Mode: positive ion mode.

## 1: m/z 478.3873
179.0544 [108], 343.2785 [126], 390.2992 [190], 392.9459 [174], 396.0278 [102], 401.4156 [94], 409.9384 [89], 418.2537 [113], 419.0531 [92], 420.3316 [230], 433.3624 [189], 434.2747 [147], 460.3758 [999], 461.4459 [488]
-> The ion is C29H52NO4+. Retention 5080 s.

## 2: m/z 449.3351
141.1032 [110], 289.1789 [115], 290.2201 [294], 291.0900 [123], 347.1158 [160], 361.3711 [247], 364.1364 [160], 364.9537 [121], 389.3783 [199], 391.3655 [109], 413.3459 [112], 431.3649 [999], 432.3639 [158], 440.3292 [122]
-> Tentative composition C26H45N2O4+. Retention 5030 s.

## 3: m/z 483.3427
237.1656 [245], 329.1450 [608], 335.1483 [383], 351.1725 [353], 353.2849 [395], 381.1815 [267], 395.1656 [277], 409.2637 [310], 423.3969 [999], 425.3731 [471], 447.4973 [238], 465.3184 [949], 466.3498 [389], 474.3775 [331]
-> Tentative composition C29H48NaO4+. This ion alone may not settle the call. Retention 5045 s.

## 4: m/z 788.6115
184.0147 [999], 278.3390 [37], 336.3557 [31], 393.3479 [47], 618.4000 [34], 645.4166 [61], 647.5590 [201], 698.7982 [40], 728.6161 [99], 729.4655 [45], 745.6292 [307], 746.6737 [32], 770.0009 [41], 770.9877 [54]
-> Tentative composition C44H87NO8P+. This scan alone may not settle the call. Retention 5062 s.
Annotated peaks: m/z 647.5590 C41H75O5+; m/z 393.3479 C22H50O3P+; m/z 184.0147 C7H7NO3P+

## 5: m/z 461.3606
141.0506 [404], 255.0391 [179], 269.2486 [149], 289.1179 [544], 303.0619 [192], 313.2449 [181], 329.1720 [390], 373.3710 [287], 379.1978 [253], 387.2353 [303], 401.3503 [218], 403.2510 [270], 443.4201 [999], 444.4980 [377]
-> Tentative composition C29H49O4+. This scan alone may not settle the call. Retention 5072 s.

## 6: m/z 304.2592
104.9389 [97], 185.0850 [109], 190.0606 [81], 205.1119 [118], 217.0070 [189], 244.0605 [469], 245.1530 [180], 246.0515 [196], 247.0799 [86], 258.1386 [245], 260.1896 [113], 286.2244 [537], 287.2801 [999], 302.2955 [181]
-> The ion is C18H35NNaO+. This ion alone may not settle the call. Retention 5084 s.

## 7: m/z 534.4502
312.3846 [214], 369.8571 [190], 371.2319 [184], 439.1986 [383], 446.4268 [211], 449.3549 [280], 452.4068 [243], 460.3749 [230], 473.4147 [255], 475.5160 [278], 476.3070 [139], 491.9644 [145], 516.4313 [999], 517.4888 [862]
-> Tentative composition C33H60NO4+. This scan alone may not settle the call. Much of the strong signal is not assigned to this ion. Retention 5034 s.

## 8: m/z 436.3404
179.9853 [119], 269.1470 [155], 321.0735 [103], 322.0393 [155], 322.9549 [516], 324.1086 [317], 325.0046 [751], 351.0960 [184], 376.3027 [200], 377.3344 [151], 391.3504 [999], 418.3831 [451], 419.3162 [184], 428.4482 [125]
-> Tentative composition C26H46NO4+. Much of the strong signal is not assigned to this ion. Retention 5041 s.

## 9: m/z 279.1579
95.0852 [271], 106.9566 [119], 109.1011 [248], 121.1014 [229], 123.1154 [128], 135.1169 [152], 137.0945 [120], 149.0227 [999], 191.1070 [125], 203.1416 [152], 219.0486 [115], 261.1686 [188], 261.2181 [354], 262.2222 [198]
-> C16H23O4+; most likely C16H22O4 as [M+H]+. No structure assigned. Retention 5049 s.
Annotated peaks: m/z 191.1070 C12H15O2+ loss of C4H8O2; m/z 149.0227 C8H5O3+; m/z 135.1169 C10H15+; m/z 121.1014 C9H13+; m/z 109.1011 C8H13+; m/z 95.0852 C7H11+
Chance of each structure for C16H22O4 [M+H]+: 0.09 Dibutyl phthalate, CCCCOC(=O)c1ccccc1C(=O)OCCCC; 0.04 Octyl hydrogen phthalate, CCCCCCCCOC(=O)c1ccccc1C(=O)O; 0.03 Diisobutyl phthalate, CC(C)COC(=O)c1ccccc1C(=O)OCC(C)C; 0.84 none of these

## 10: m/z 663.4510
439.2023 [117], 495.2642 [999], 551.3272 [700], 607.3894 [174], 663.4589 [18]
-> Likely Tris(2,4-di-tert-butylphenyl)phosphate, CC(C)(C)c1ccc(OP(=O)(Oc2ccc(C(C)(C)C)cc2C(C)(C)C)Oc2ccc(C(C)(C)C)cc2C(C)(C)C)c(C(C)(C)C)c1 (C42H63O4P, [M+H]+). Likely class: Organic phosphoric acids and derivatives. Retention 5087 s.
Annotated peaks: m/z 663.4589 precursor; m/z 607.3894 C38H56O4P+ loss of C4H8; m/z 551.3272 C34H48O4P+; m/z 495.2642 C30H40O4P+; m/z 439.2023 C26H32O4P+
Chance of each structure for C42H63O4P [M+H]+: 0.80 Tris(2,4-di-tert-butylphenyl)phosphate, CC(C)(C)c1ccc(OP(=O)(Oc2ccc(C(C)(C)C)cc2C(C)(C)C)Oc2ccc(C(C)(C)C)cc2C(C)(C)C)c(C(C)(C)C)c1; 0.04 tris(3,5-ditert-butylphenyl) phosphate, CC(C)(C)c1cc(OP(=O)(Oc2cc(C(C)(C)C)cc(C(C)(C)C)c2)Oc2cc(C(C)(C)C)cc(C(C)(C)C)c2)cc(C(C)(C)C)c1; 0.16 none of these

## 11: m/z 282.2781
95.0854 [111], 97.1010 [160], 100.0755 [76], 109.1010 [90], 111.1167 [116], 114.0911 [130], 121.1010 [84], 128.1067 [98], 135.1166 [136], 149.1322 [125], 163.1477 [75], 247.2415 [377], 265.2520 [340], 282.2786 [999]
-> Tentatively the lipid FA 18:1 amide (C18H35NO, [M+H]+). Retention 5037 s.
Annotated peaks: m/z 282.2786 precursor; m/z 265.2520 C18H33O+ loss of NH3; m/z 247.2415 C18H31+ loss of H2O + NH3; m/z 149.1322 C11H17+; m/z 135.1166 C10H15+; m/z 128.1067 C7H14NO+; m/z 121.1010 C9H13+; m/z 114.0911 C6H12NO+; m/z 111.1167 C8H15+; m/z 109.1010 C8H13+; m/z 100.0755 C5H10NO+; m/z 97.1010 C7H13+; m/z 95.0854 C7H11+

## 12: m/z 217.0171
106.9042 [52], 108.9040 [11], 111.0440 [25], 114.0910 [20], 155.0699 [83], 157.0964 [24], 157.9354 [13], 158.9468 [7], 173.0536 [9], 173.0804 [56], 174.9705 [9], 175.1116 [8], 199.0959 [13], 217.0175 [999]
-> Mass differences fit C3H6 to 174.9705. By mass alone: 111.0440 C6H7O2+. No confident formula. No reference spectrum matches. Retention 5072 s.

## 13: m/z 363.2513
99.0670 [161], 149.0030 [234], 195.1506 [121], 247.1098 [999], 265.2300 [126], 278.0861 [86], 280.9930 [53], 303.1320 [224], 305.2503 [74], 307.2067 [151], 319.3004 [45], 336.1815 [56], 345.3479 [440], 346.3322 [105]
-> Tentative composition C22H35O4+. Much of the strong signal is not assigned to this ion. Retention 5043 s.

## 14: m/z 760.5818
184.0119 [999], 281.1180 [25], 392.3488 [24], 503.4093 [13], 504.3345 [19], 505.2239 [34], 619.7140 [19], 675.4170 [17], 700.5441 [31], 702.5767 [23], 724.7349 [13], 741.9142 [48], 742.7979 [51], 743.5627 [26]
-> Tentatively the lipid PC 34:1 (C42H83NO8P, [M]+). Retention 5089 s.

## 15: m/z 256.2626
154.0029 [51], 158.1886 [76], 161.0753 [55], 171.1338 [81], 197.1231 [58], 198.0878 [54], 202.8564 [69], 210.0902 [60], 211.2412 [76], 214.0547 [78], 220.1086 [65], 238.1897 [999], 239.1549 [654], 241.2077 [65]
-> Tentative composition C16H34NO+. This scan alone may not settle the call. Retention 5082 s.

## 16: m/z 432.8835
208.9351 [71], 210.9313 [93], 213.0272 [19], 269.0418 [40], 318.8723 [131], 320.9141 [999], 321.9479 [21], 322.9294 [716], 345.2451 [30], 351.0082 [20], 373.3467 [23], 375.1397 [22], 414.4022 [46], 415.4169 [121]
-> Likely inorganic or metal-containing ion. This scan alone may not settle the call. Retention 5061 s.

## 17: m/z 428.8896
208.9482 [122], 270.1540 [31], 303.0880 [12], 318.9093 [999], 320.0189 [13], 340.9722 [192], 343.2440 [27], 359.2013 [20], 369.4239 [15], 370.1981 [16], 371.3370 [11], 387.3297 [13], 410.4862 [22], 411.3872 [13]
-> The ion is C9H16Cl6O4P+. This scan alone may not settle the call. Much of the strong signal is not assigned to this ion. Retention 5092 s.

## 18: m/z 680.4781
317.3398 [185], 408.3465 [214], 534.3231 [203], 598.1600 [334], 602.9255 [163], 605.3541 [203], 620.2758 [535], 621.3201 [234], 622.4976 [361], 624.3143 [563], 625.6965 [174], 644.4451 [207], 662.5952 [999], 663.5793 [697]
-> Tentative composition C42H67NO4P+. This ion alone may not settle the call. Retention 5091 s.

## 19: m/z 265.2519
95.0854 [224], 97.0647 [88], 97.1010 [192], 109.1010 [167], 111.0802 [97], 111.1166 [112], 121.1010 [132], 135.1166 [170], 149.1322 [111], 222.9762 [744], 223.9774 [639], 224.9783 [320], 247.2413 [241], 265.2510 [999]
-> The ion is C18H33O+. Retention 5034 s.

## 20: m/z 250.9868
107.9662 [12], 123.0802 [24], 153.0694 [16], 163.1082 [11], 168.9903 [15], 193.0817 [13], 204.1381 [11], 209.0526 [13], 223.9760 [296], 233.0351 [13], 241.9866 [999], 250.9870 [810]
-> Likely inorganic or metal-containing ion. Retention 5027 s.

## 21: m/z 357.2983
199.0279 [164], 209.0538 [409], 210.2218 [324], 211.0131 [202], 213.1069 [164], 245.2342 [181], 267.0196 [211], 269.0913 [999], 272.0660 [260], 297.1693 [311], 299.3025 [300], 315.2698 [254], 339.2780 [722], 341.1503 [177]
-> Tentative composition C21H41O4+. This scan alone may not settle the call. Retention 5077 s.

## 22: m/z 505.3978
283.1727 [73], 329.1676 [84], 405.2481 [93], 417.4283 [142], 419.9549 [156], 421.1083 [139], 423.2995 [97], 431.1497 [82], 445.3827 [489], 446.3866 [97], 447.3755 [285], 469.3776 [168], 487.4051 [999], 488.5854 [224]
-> Tentative composition C30H53N2O4+. This scan alone may not settle the call. Retention 5067 s.

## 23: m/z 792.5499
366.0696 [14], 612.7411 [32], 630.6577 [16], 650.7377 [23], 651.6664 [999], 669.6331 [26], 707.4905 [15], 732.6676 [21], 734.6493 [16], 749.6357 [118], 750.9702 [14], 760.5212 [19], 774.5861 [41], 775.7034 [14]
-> The ion is C45H79NO8P+. This scan alone may not settle the call. Much of the strong signal is not assigned to this ion. Retention 5058 s.

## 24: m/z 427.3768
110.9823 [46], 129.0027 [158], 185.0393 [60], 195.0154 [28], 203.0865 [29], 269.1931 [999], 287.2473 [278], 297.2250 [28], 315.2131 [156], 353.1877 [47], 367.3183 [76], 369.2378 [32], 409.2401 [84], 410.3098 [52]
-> The ion is C26H51O4+. This scan alone may not settle the call. Much of the strong signal is not assigned to this ion. Retention 5095 s.

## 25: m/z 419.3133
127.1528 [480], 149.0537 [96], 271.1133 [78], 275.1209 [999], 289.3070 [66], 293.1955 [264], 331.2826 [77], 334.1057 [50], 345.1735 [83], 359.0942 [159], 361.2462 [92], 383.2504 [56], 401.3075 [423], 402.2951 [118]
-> Tentative composition C26H43O4+. Much of the strong signal is not assigned to this ion. Retention 5076 s.

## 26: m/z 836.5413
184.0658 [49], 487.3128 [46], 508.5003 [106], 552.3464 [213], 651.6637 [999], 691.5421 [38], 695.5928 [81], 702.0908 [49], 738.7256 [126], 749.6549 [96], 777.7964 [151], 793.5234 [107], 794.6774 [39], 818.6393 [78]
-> Tentative composition C46H79NO10P+. This scan alone may not settle the call. Retention 5039 s.

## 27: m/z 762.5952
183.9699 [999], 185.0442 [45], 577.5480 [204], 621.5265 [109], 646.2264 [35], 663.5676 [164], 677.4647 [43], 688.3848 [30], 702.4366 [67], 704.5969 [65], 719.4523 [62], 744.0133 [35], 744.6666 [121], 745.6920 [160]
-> Tentative composition C42H85NO8P+. This scan alone may not settle the call. Much of the strong signal is not assigned to this ion. Retention 5052 s.

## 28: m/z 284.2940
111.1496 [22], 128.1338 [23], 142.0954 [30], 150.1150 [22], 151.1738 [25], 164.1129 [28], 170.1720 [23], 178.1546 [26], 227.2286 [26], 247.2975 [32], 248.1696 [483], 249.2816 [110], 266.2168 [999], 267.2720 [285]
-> Tentative composition C18H38NO+. Retention 5079 s.

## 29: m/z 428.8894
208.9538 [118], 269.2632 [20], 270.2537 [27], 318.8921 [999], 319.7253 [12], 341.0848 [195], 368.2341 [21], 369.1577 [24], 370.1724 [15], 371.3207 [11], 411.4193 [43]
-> The ion is C9H16Cl6O4P+. This scan alone may not settle the call. Retention 5027 s.

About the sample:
Species: Mus musculus
MS platform: LTQ Orbitrap Velos
Run details: extract: MPLEx chloroform/methanol, lipid phase; time: 6 days; strain: C57BL/6J; material: brain cortex; method: LC-MS/MS lipidomics, positive mode, C18 150 mm; treatment: mock (PBS)
Data set: Mouse cortex lipidome response to West Nile Virus
